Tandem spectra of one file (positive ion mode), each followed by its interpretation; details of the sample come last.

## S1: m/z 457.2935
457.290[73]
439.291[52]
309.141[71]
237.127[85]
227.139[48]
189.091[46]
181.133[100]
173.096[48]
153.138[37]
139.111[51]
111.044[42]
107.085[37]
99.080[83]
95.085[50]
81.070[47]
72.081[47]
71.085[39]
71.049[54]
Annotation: Fragments with one fitting formula: 153.138 C9H17N2+, 139.111 C9H15O+, 111.044 C6H7O2+, 107.085 C8H11+, 99.080 C6H11O+, 95.085 C7H11+, 81.070 C6H9+, 72.081 C4H10N+, 71.085 C5H11+, 71.049 C4H7O+. Observed at 311 s.

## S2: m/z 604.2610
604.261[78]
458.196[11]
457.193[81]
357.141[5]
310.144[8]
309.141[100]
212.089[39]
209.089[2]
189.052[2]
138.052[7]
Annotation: C31H39N3NaO8+; most likely C31H39N3O8 as [M+Na]+. No structure assigned. Confidence 0.78. Observed at 313 s.
Peaks: 138.052 C5H9NNaO2+ | 212.089 C8H15NNaO4+ | 309.141 C13H22N2NaO5+ | 357.141 C17H22N2NaO5+ | 457.193 C22H30N2NaO7+ | 604.261 precursor

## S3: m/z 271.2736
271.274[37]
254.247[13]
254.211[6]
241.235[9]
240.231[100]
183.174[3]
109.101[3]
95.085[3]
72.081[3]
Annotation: Tentatively N-[3-(methylamino)propyl]dodecanamide, CCCCCCCCCCCC(=O)NCCCNC or a related isomer (C16H34N2O, [M+H]+). Confidence 0.66. Observed at 313 s.
Chance of each structure for C16H34N2O [M+H]+: N-[3-(methylamino)propyl]dodecanamide, CCCCCCCCCCCC(=O)NCCCNC (0.66) | none of these (0.34)
Peaks: 240.231 C15H30NO+ loss of CH5N | 254.247 C16H32NO+ loss of NH3 | 271.274 precursor

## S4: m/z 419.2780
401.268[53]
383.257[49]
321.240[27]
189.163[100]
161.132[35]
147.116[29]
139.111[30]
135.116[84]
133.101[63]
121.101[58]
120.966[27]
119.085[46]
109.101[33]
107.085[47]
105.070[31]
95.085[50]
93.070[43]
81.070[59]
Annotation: C25H39O5+; most likely C25H38O5 as [M+H]+. No structure assigned. Confidence 0.86. Observed at 314 s.
Peaks: 81.070 C6H9+ | 93.070 C7H9+ | 95.085 C7H11+ | 105.070 C8H9+ | 107.085 C8H11+ | 109.101 C8H13+ | 119.085 C9H11+ | 133.101 C10H13+ | 135.116 C10H15+ | 139.111 C9H15O+ | 147.116 C11H15+ | 161.132 C12H17+ | 189.163 C14H21+ | 383.257 C25H35O3+ loss of 2 H2O | 401.268 C25H37O4+ loss of H2O

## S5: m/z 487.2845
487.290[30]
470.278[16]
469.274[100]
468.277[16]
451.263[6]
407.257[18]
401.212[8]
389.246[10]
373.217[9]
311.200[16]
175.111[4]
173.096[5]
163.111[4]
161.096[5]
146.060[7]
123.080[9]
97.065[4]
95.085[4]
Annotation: Precursor loses H2O to 469.274. Fragments with one fitting formula: 123.080 C8H11O+. Observed at 315 s.

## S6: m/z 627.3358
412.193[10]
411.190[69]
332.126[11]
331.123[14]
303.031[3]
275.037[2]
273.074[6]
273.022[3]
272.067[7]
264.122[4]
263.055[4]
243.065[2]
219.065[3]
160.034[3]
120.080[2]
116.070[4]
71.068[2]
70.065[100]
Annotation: Best ion formula, uncertain: C31H48N4NaO8+. Another ion of the same compound would help confirm this. Confidence 0.58. Observed at 316 s.
Peaks: 70.065 C4H8N+ | 332.126 C21H18NO3+ | 411.190 C23H27N2O5+

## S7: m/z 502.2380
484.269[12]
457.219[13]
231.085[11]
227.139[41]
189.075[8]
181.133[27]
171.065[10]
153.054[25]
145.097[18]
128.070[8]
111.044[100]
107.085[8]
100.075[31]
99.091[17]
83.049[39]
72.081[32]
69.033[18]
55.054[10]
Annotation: Formula candidates: C22H36N3O10+ (score 0.55, explains 89%). If right, neutral C22H35N3O10, [M+H]+. Under C22H36N3O10+: fragment formulas: 231.085 C10H15O6+, 227.139 C11H19N2O3+, 189.075 C8H13O5+, 181.133 C10H17N2O+, 171.065 C8H11O4+, 153.054 C8H9O3+, 145.097 C6H13N2O2+, 128.070 C6H10NO2+, 111.044 C6H7O2+, 107.085 C8H11+, 100.075 C5H10NO+, 99.091 C5H11N2+, 83.049 C5H7O+, 72.081 C4H10N+, 69.033 C4H5O+, 55.054 C4H7+. Observed at 317 s.

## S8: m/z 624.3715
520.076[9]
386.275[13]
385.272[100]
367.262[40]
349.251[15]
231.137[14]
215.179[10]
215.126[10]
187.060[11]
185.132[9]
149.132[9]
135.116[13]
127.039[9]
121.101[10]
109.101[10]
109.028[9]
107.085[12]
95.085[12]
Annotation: Fragments with one fitting formula: 149.132 C11H17+, 135.116 C10H15+, 127.039 C6H7O3+, 109.101 C8H13+, 109.028 C6H5O2+, 107.085 C8H11+, 95.085 C7H11+. Observed at 318 s.

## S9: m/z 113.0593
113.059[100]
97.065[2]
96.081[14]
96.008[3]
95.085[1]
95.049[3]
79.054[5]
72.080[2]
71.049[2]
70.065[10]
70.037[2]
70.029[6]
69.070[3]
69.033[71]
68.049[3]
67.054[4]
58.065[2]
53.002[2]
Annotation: Fragments with one fitting formula: 79.054 C6H7+, 70.029 C3H4NO+, 69.033 C4H5O+, 67.054 C5H7+. Observed at 319 s.

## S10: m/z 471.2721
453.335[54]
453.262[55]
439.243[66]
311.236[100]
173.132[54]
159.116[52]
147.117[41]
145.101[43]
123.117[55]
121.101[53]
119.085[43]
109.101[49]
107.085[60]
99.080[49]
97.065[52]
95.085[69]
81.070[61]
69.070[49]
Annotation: Best ion formula, uncertain: C28H39O6+. Confidence 0.89. Observed at 320 s.
Peaks: 69.070 C5H9+ | 81.070 C6H9+ | 95.085 C7H11+ | 97.065 C6H9O+ | 99.080 C6H11O+ | 107.085 C8H11+ | 109.101 C8H13+ | 119.085 C9H11+ | 123.117 C9H15+ | 145.101 C11H13+ | 147.117 C11H15+ | 159.116 C12H15+ | 173.132 C13H17+ | 311.236 C22H31O+ | 453.262 C28H37O5+ loss of H2O

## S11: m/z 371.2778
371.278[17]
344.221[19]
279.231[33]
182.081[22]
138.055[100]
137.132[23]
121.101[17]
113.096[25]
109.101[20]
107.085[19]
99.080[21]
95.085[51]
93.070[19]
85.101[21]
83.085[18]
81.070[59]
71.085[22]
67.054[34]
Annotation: Composition C21H39O5+; not identified further. Confidence 0.99. Observed at 321 s.
Peaks: 67.054 C5H7+ | 71.085 C5H11+ | 81.070 C6H9+ | 83.085 C6H11+ | 85.101 C6H13+ | 93.070 C7H9+ | 95.085 C7H11+ | 99.080 C6H11O+ | 107.085 C8H11+ | 109.101 C8H13+ | 113.096 C7H13O+ | 137.132 C10H17+ | 279.231 C18H31O2+ loss of C3H8O3 | 371.278 precursor

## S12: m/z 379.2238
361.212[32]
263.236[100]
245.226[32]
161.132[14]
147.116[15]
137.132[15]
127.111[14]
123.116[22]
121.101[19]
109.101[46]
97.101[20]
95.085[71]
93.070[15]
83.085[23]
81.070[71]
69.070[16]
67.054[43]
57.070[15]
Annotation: Best ion formula, uncertain: C25H31O3+. This scan alone may not settle the call. Confidence 0.76. Observed at 322 s.
Chance of each structure for C25H32O4 [M+H-H2O]+: Melengestrol acetate, C=C1CC2C3C=C(C)C4=CC(=O)CCC4(C)C3CCC2(C)C1(OC(C)=O)C(C)=O (0.19) | none of these (0.81)
Peaks: 57.070 C4H9+ | 67.054 C5H7+ | 69.070 C5H9+ | 81.070 C6H9+ | 83.085 C6H11+ | 93.070 C7H9+ | 95.085 C7H11+ | 97.101 C7H13+ | 109.101 C8H13+ | 123.116 C9H15+ | 127.111 C8H15O+ | 137.132 C10H17+ | 147.116 C11H15+ | 161.132 C12H17+

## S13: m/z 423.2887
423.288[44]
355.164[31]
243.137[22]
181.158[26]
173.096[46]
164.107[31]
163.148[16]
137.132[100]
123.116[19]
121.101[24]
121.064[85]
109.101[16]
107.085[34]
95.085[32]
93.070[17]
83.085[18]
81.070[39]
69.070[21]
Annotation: Best ion formula, uncertain: C28H39O3+. This scan alone may not settle the call. Confidence 0.87. Observed at 322 s.
Peaks: 69.070 C5H9+ | 81.070 C6H9+ | 83.085 C6H11+ | 93.070 C7H9+ | 95.085 C7H11+ | 107.085 C8H11+ | 109.101 C8H13+ | 121.064 C8H9O+ | 123.116 C9H15+ | 137.132 C10H17+ | 163.148 C12H19+ | 173.096 C12H13O+ | 181.158 C12H21O+ | 243.137 C16H19O2+ | 423.288 precursor

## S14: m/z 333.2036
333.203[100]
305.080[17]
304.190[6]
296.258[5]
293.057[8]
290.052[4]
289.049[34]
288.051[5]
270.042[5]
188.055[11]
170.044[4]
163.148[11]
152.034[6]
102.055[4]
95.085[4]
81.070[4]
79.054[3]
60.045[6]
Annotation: Best ion formula, uncertain: C18H30NaO4+. This scan alone may not settle the call. Observed at 323 s.

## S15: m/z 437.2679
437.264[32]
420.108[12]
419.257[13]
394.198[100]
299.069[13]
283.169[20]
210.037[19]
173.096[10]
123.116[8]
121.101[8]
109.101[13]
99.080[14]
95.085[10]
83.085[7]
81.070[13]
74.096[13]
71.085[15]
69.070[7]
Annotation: Best ion formula, uncertain: C28H37O4+. Another ion of the same compound would help confirm this. Observed at 323 s.

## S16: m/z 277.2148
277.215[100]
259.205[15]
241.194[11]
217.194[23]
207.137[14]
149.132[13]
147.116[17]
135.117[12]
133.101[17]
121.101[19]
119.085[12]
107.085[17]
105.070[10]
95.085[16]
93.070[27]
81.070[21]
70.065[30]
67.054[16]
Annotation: Precursor loses H2O to 259.205, 2 H2O to 241.194, C2H4O2 to 217.194. Fragments with one fitting formula: 149.132 C11H17+, 147.116 C11H15+, 135.117 C10H15+, 133.101 C10H13+, 119.085 C9H11+, 107.085 C8H11+, 105.070 C8H9+, 95.085 C7H11+, 93.070 C7H9+, 81.070 C6H9+, 70.065 C4H8N+, 67.054 C5H7+. Often a marker: 70.065 (proline immonium); isomers are possible. Observed at 324 s.

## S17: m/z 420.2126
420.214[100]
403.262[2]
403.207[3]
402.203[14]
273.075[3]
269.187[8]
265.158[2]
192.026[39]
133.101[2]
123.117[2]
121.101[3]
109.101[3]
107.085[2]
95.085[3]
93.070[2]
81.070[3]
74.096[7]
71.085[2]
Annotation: C24H31NNaO4+; most likely C24H31NO4 as [M+Na]+. No structure assigned. Confidence 0.77. Observed at 324 s.
Peaks: 71.085 C5H11+ | 74.096 C4H12N+ | 81.070 C6H9+ | 93.070 C7H9+ | 95.085 C7H11+ | 107.085 C8H11+ | 109.101 C8H13+ | 123.117 C9H15+ | 133.101 C10H13+ | 192.026 C7H7NNaO4+ | 265.158 C19H21O+ | 269.187 C17H26NaO+ | 402.203 C24H29NNaO3+ loss of H2O | 420.214 precursor

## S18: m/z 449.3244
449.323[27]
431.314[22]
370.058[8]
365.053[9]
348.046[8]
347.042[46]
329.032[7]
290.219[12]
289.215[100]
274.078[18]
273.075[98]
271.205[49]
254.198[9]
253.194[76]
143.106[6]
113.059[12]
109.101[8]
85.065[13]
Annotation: C27H45O5+; most likely C27H44O5 as [M+H]+. No structure assigned. Some main peaks are unassigned, so the spectrum may be mixed. Observed at 325 s.

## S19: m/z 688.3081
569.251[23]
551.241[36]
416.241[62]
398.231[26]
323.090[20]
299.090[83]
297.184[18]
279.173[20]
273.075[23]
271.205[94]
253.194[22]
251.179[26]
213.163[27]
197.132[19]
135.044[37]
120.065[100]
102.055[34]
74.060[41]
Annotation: Formula candidates: C32H51NO13P+ (score 0.71, explains 100%); C39H46NO10+ (score 0.21, explains 100%). Under C32H51NO13P+: main product ions: 569.251 C28H42O10P+, 416.241 C24H34NO5+, 398.231 C24H32NO4+, 323.090 C19H15O5+, 299.090 C17H15O5+, 297.184 C20H25O2+, 279.173 C20H23O+, 273.075 C15H13O5+, 271.205 C19H27O+, 253.194 C19H25+, 251.179 C19H23+, 213.163 C16H21+, 197.132 C15H17+, 135.044 C8H7O2+, 120.065 C4H10NO3+, 102.055 C4H8NO2+, 74.060 C3H8NO+. Observed at 326 s.

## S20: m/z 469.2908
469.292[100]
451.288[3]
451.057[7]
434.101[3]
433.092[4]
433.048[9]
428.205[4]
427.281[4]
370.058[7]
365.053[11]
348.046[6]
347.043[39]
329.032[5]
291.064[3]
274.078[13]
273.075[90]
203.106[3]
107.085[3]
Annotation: Best ion formula, uncertain: C27H42NaO5+. Another ion of the same compound would help confirm this. Observed at 328 s.

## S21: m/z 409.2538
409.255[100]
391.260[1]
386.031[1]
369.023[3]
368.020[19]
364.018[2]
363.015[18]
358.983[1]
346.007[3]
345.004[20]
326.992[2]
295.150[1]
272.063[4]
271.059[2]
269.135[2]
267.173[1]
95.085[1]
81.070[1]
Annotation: Best ion formula, uncertain: C21H38NaO6+. This scan alone may not settle the call. Observed at 328 s.

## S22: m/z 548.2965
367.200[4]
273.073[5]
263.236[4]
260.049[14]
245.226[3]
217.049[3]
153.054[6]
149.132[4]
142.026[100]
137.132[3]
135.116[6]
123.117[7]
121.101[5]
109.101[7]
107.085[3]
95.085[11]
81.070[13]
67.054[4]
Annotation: Tentatively AKML D, CC1CCCC=CCCCCCCCCC(O)C(O)C2OC2C(OP(=O)(O)OCCN)CC=CC(=O)O1 (C26H46NO9P, [M+H]+). Confidence 0.65. Observed at 329 s.
Chance of each structure for C26H46NO9P [M+H]+: AKML D, CC1CCCC=CCCCCCCCCC(O)C(O)C2OC2C(OP(=O)(O)OCCN)CC=CC(=O)O1 (0.65) | none of these (0.35)
Peaks: 67.054 C5H7+ | 81.070 C6H9+ | 95.085 C7H11+ | 109.101 C8H13+ | 123.117 C9H15+ | 135.116 C10H15+ | 142.026 C2H9NO4P+ | 149.132 C11H17+ | 153.054 C8H9O3+ | 263.236 C18H31O+ | 273.073 C8H18O8P+

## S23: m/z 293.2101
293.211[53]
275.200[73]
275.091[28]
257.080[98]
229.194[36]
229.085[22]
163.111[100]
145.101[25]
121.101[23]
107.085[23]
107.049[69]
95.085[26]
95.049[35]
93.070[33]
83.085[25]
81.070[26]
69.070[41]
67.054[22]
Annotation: C18H29O3+; most likely C18H28O3 as [M+H]+. No structure assigned. Confidence 0.82. Observed at 329 s.
Chance of each structure for C18H28O3 [M+H]+: 10-OPDA, CCC=CCC1C=CC(=O)C1CCCCCCCC(=O)O (0.07) | 8-[5-[(E)-hex-1-enyl]furan-2-yl]octanoic acid, CCCCC=Cc1ccc(CCCCCCCC(=O)O)o1 (0.05) | FA 18:4+1O, CCC=CCC1C(=O)C=CC1CCCCCCCC(=O)O (0.04) | none of these (0.84)
Peaks: 67.054 C5H7+ | 69.070 C5H9+ | 81.070 C6H9+ | 83.085 C6H11+ | 93.070 C7H9+ | 95.049 C6H7O+ | 95.085 C7H11+ | 107.049 C7H7O+ | 107.085 C8H11+ | 145.101 C11H13+ | 163.111 C11H15O+ | 229.194 C17H25+ loss of CH2O2 + H2O | 275.200 C18H27O2+ loss of H2O | 293.211 precursor

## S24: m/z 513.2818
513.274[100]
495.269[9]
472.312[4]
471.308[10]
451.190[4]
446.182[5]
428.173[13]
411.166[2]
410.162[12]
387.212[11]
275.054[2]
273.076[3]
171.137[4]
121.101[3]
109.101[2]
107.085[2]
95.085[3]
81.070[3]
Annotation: Fragments with one fitting formula: 171.137 C10H19O2+, 109.101 C8H13+, 107.085 C8H11+, 95.085 C7H11+, 81.070 C6H9+. Observed at 330 s.

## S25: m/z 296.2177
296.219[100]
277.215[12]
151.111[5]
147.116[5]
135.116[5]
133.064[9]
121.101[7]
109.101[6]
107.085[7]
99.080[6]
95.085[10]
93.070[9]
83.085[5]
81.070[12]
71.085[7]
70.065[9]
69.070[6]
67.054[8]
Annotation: Fragments with one fitting formula: 99.080 C6H11O+, 95.085 C7H11+, 93.070 C7H9+, 83.085 C6H11+, 81.070 C6H9+, 71.085 C5H11+, 70.065 C4H8N+, 69.070 C5H9+, 67.054 C5H7+. Often a marker: 70.065 (proline immonium); isomers are possible. Observed at 330 s.

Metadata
Sample origin: Alternaria
MS platform: Q Exactive
Study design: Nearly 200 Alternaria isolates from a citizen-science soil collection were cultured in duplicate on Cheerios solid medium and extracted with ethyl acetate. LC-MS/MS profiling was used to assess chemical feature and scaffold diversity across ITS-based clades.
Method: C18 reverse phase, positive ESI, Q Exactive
Extract: ethyl acetate
Time: 3 weeks
Material: fungal culture extract
Dataset: Chemical and Genetic Fungal Diversity
Keywords: LCMS, ALTERNARIA
